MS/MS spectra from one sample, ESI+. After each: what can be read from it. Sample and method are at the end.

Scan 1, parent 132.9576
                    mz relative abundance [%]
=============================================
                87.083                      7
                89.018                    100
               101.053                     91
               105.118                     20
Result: Likely inorganic or metal-containing ion. This scan alone may not settle the call. RT = 11.7 min

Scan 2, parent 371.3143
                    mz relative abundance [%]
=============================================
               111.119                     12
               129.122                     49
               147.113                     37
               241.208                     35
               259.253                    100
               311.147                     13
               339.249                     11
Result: Ion formula probably C22H43O4+. This scan alone may not settle the call. Much of the strong signal is not assigned to this ion. RT = 11.6 min

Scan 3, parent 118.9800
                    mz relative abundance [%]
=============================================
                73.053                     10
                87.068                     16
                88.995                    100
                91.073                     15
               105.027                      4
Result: Likely inorganic or metal-containing ion. This scan alone may not settle the call. RT = 11.7 min

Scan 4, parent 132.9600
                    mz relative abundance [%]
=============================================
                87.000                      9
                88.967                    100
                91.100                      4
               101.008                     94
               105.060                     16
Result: Likely inorganic or metal-containing ion. This scan alone may not settle the call. RT = 11.7 min

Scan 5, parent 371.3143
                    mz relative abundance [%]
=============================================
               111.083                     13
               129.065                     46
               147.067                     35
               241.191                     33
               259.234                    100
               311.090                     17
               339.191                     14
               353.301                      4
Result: Ion formula probably C22H43O4+. This scan alone may not settle the call. Much of the strong signal is not assigned to this ion. RT = 11.7 min

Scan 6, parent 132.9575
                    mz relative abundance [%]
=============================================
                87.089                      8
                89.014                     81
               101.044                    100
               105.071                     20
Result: Likely inorganic or metal-containing ion. This scan alone may not settle the call. RT = 11.7 min

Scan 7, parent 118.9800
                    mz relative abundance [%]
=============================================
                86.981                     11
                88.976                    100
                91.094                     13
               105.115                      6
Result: Likely inorganic or metal-containing ion. This scan alone may not settle the call. RT = 11.7 min

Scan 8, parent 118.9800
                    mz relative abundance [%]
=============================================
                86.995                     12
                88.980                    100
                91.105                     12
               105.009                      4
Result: Likely inorganic or metal-containing ion. This scan alone may not settle the call. RT = 11.7 min

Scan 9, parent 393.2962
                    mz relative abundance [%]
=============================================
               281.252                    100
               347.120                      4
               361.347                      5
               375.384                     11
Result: Ion formula probably C22H42NaO4+. Another ion of the same compound would help confirm this. Much of the strong signal is not assigned to this ion. RT = 11.7 min

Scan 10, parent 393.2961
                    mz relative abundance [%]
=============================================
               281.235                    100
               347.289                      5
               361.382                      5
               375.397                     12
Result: Ion formula probably C22H42NaO4+. Another ion of the same compound would help confirm this. Much of the strong signal is not assigned to this ion. RT = 11.7 min

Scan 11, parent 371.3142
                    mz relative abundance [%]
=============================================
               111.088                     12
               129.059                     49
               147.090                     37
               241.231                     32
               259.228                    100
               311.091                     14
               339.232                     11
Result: Ion formula probably C22H43O4+. This scan alone may not settle the call. Much of the strong signal is not assigned to this ion. RT = 11.7 min

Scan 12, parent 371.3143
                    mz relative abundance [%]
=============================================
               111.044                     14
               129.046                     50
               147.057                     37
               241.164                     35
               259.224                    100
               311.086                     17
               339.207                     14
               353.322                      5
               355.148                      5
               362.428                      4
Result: Ion formula probably C22H43O4+. This scan alone may not settle the call. Much of the strong signal is not assigned to this ion. RT = 11.7 min

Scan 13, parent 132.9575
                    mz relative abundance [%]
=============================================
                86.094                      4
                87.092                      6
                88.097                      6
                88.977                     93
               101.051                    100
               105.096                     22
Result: Likely inorganic or metal-containing ion. This scan alone may not settle the call. RT = 11.7 min

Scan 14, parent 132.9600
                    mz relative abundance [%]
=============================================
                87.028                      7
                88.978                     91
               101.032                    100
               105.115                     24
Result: Likely inorganic or metal-containing ion. This scan alone may not settle the call. RT = 11.7 min

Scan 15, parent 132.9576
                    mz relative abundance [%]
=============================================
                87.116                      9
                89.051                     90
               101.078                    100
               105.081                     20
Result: Likely inorganic or metal-containing ion. This scan alone may not settle the call. RT = 11.7 min

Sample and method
Species: Homo sapiens
Instrument: LTQ Orbitrap Velos (Thermo Scientific)
Preparation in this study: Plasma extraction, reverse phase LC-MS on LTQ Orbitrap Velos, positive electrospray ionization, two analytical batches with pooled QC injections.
Run details: material: maternal plasma
Project: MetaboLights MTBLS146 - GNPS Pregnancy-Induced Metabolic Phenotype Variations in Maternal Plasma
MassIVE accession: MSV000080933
